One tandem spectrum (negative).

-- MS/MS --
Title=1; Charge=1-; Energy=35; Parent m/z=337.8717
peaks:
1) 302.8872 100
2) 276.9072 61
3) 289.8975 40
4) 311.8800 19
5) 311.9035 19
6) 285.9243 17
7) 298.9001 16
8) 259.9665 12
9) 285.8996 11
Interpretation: Likely inorganic or metal-containing ion. Estimated probability 0.65. Retention time: 17.8 min.

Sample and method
Instrument: Q Exactive
Sample: setting: Puget Sound seawater, 8 m depth, summer; latitude and longitude as deposited: 48.15 N, 123.01 W; method: HILIC negative mode DDA; treatment: unamended control (no labelled homarine); material: marine particulate matter on filter; time: 0 hours
Project: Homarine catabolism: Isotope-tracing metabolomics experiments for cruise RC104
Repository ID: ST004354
